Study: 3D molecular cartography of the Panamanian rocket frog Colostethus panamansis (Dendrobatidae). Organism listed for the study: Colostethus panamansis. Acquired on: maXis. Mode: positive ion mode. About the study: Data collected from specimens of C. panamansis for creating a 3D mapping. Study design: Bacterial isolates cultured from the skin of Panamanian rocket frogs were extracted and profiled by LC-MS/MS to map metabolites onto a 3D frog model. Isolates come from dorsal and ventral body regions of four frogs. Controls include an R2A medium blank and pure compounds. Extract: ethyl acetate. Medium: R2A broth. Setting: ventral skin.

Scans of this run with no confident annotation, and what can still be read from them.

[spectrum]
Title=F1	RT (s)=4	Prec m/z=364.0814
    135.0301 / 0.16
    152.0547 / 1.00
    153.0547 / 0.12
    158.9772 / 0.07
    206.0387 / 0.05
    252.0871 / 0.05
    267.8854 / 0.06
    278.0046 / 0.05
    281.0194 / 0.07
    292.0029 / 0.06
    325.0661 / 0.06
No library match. Tentative formulas, best first: C13H19NO9P+ (score 0.29, explains 87%).

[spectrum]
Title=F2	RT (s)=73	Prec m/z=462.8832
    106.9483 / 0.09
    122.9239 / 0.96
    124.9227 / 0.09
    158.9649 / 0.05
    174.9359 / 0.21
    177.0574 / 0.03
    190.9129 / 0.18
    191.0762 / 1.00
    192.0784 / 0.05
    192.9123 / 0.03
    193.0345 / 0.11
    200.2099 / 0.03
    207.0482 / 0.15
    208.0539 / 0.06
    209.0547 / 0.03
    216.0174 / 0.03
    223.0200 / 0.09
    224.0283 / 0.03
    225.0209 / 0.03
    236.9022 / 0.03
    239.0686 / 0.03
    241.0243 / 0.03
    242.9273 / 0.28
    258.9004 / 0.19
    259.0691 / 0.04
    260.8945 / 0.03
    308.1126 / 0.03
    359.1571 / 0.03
Likely inorganic or metal-containing ion.

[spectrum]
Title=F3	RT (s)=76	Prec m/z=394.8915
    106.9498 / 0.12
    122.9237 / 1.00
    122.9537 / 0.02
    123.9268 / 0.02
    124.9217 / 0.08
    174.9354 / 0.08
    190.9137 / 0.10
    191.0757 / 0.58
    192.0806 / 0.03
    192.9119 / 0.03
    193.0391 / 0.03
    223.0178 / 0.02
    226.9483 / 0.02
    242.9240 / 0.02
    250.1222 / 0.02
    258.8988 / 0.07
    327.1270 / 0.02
Likely inorganic or metal-containing ion.

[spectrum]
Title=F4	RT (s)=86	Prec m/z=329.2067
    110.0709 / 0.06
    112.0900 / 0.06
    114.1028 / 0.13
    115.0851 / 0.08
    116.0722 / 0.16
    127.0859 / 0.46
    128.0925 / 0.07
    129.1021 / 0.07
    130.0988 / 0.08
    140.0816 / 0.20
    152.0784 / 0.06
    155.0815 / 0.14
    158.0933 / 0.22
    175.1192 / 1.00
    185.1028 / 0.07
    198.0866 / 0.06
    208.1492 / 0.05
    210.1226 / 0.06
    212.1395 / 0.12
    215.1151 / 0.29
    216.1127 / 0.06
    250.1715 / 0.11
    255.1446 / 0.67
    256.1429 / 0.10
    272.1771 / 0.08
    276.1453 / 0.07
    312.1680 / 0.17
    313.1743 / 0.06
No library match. Tentative formulas, best first: C16H29N2O5+ (score 0.19, explains 89%). Fragments with one fitting formula: 116.0722 C5H10NO2+, 115.0851 C5H11N2O+.

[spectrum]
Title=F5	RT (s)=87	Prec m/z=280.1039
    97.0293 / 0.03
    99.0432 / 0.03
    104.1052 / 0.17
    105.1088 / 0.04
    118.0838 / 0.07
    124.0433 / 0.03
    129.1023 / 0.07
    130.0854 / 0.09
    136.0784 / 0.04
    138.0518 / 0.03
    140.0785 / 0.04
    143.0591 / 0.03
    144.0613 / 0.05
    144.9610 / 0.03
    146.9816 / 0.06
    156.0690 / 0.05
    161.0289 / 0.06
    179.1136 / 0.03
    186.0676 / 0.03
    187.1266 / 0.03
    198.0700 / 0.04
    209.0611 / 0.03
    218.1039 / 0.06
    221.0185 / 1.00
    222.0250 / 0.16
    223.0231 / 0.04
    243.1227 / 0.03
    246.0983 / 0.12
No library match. No confident formula. Fragments with one fitting formula: 104.1052 C5H14NO+. Often a marker: 104.1052 (choline); isomers are possible.

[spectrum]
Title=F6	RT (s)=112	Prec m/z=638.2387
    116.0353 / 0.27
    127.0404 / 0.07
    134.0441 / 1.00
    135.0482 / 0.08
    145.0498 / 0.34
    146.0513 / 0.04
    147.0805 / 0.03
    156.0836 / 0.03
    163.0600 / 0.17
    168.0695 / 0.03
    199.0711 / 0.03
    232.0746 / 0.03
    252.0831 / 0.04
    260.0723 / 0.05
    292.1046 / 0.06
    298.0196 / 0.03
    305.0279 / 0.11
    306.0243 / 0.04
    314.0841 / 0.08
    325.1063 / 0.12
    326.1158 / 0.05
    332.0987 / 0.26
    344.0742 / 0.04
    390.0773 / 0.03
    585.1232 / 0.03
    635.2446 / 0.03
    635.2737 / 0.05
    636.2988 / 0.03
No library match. Tentative formulas, best first: C37H36NO9+ (score 0.27, explains 89%).

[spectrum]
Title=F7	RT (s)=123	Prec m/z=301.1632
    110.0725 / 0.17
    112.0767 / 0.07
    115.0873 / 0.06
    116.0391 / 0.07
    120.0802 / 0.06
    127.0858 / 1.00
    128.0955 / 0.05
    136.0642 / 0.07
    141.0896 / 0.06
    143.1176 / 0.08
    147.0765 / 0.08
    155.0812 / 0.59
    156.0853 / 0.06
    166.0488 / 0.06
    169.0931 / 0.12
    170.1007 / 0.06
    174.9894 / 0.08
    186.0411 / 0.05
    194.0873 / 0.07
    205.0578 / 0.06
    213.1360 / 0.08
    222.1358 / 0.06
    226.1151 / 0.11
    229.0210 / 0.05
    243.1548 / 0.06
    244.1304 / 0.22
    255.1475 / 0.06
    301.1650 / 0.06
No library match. Tentative formulas, best first: C11H21N6O4+ (score 0.22, explains 89%). Fragments with one fitting formula: 115.0873 C5H11N2O+.

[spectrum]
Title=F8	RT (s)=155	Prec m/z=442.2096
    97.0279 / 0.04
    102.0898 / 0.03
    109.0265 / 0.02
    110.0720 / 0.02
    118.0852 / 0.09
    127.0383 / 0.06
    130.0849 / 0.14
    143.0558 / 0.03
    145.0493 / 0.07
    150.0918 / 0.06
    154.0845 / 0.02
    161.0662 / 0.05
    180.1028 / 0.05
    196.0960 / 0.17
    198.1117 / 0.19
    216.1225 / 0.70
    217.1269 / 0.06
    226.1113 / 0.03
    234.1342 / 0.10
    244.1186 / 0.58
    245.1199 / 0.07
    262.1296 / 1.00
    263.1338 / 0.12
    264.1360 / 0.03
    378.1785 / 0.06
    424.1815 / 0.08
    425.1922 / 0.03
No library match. No confident formula. Fragments with one fitting formula: 118.0852 C5H12NO2+.

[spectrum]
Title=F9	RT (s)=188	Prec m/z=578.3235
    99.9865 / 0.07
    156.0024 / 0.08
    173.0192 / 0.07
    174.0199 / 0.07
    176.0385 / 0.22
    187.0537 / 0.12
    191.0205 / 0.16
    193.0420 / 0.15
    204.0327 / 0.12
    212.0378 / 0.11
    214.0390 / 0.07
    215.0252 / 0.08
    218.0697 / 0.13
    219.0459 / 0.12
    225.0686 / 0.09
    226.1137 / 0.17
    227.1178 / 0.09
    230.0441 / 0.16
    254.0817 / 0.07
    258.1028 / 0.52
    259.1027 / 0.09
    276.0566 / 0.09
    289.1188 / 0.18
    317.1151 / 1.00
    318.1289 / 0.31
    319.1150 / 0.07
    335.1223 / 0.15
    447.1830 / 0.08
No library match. Tentative formulas, best first: C31H49NO7P+ (score 0.19, explains 100%).

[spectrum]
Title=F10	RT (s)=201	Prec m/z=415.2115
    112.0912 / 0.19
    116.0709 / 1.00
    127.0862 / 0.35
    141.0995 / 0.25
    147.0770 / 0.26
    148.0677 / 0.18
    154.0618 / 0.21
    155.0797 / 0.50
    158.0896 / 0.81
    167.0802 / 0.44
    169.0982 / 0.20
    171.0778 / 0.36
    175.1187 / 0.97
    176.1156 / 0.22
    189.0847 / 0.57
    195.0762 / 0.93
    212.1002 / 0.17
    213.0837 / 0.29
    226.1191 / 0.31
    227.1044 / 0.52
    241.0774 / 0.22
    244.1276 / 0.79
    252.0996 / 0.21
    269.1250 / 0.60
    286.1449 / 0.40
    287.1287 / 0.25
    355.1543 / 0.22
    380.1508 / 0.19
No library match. No confident formula. Fragments with one fitting formula: 116.0709 C5H10NO2+.

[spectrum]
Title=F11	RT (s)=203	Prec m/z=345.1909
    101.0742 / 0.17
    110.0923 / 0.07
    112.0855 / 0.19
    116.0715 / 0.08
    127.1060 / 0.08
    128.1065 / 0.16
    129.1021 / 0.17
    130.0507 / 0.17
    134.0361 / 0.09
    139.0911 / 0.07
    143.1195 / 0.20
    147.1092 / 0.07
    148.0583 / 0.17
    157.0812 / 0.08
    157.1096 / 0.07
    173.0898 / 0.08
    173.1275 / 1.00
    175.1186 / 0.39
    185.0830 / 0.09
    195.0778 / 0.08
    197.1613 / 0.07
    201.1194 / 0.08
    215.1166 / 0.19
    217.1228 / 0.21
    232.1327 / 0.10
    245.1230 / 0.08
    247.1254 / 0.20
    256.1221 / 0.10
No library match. No confident formula. Fragments with one fitting formula: 143.1195 C7H15N2O+, 116.0715 C5H10NO2+.

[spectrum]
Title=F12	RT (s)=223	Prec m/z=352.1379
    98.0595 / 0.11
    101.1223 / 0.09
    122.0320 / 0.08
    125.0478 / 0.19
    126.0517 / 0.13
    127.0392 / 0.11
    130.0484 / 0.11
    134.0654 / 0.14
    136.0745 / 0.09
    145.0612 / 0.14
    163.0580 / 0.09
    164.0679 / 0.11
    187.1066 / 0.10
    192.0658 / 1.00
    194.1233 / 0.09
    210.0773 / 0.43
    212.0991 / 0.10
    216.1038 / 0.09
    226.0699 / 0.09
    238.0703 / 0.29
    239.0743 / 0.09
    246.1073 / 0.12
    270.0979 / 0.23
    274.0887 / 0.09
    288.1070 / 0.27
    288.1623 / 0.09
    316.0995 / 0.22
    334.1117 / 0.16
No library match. No confident formula.

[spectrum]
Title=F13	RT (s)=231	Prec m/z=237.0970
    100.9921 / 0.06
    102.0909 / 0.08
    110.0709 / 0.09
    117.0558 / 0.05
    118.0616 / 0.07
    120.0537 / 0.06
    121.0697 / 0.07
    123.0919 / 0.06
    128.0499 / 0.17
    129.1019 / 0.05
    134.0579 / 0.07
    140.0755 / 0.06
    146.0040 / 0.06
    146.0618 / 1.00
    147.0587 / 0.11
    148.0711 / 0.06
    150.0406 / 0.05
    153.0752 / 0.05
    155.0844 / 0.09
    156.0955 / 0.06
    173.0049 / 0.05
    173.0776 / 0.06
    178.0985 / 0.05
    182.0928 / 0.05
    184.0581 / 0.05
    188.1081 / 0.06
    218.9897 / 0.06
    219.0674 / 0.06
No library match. Tentative formulas, best first: C10H13N4O3+ (score 0.08, explains 57%).

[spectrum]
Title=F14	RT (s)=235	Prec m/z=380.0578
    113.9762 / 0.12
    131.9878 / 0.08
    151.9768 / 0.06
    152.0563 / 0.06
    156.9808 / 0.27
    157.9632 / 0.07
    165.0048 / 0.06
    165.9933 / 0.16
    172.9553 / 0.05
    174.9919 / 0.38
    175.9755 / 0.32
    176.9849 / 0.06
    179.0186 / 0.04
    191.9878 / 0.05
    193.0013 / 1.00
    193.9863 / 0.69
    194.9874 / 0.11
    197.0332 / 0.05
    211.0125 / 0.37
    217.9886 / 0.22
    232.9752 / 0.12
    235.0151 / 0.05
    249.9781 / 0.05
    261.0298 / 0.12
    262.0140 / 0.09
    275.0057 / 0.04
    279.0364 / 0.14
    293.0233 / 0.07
Likely iron adduct ion: FeC16H20O7+.

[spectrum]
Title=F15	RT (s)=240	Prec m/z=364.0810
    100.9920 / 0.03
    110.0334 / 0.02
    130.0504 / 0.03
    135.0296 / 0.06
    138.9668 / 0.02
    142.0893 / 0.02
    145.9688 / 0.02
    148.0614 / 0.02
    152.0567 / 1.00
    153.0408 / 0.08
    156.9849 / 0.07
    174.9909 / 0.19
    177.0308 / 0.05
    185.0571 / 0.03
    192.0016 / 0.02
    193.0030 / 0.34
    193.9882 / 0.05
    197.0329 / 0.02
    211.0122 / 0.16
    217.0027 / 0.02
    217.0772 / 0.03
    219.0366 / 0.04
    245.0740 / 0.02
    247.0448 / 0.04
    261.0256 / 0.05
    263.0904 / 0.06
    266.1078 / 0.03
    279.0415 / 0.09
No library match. Tentative formulas, best first: C12H18N3O8S+ (score 0.13, explains 100%).

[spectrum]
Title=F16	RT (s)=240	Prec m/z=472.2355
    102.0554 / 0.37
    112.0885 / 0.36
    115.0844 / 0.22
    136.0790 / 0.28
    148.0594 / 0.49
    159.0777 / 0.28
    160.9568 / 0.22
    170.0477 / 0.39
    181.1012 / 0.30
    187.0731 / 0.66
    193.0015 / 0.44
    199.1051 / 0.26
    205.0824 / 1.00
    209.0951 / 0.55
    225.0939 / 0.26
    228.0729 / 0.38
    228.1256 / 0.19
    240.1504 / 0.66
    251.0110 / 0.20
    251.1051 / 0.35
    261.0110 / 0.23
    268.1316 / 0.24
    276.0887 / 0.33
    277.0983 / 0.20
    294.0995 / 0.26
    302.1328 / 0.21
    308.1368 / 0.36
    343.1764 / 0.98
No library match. No confident formula. Fragments with one fitting formula: 102.0554 C4H8NO2+.

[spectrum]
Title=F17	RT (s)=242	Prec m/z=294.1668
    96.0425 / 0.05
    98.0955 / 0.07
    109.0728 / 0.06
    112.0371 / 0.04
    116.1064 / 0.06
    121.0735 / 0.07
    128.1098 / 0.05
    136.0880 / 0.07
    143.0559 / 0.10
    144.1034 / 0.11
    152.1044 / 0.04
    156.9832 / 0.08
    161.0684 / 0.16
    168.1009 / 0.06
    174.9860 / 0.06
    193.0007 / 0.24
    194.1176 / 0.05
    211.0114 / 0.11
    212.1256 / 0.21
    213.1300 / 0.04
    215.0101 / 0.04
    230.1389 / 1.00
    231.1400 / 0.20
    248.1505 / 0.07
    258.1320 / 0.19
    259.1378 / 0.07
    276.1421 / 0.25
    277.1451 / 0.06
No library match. Tentative formulas, best first: C16H24NO4+ (score 0.21, explains 62%). Fragments with one fitting formula: 98.0955 C6H12N+.

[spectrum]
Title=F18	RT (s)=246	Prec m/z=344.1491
    107.0484 / 0.24 C7H7O+
    119.0492 / 0.22 C8H7O+
    123.0421 / 0.52
    127.0397 / 0.16 C6H7O3+
    129.1031 / 0.17
    130.0474 / 0.19
    131.0496 / 0.19 C9H7O+
    136.0754 / 0.89 C8H10NO+
    137.0759 / 0.15
    144.0643 / 0.24 C6H10NO3+
    147.0427 / 0.45 C9H7O2+ (C10H15NO3 lost)
    148.0755 / 0.92 C9H10NO+ (C10H12O4 lost)
    156.0681 / 0.17
    160.0734 / 0.19
    161.0688 / 0.19
    165.0554 / 0.57 C9H9O3+ (C10H13NO2 lost)
    178.0876 / 0.26 C10H12NO2+ (C9H10O3 lost)
    182.0842 / 0.18
    194.0778 / 0.19
    234.1082 / 0.32
    245.1112 / 0.31
    262.1002 / 0.23
    280.1170 / 1.00 C14H18NO5+ (C5H4 lost)
    281.1202 / 0.28
    308.1122 / 0.95
    326.1214 / 0.65
    327.1242 / 0.20
    342.1691 / 0.19
C19H22NO5+; most likely C19H21NO5 as [M+H]+. No structure assigned.
Chance of each structure for C19H21NO5 [M+H]+: COc1ccc(C(=O)CCNC(Cc2ccc(O)cc2)C(=O)O)cc1, p=0.19 | O=C(CCCOc1ccccc1)NC(Cc1ccc(O)cc1)C(=O)O (in silico), p=0.03 | something else, p=0.78

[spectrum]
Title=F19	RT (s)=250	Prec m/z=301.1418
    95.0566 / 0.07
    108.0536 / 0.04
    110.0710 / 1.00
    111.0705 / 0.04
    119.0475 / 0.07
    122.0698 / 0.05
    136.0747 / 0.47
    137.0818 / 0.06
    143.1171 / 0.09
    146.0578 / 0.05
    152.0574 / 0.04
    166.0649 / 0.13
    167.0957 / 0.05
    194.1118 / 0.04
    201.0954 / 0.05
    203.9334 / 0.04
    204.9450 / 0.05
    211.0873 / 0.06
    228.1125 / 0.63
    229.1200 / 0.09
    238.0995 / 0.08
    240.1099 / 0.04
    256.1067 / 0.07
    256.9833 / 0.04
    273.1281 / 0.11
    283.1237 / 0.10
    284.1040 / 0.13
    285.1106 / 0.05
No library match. No confident formula.
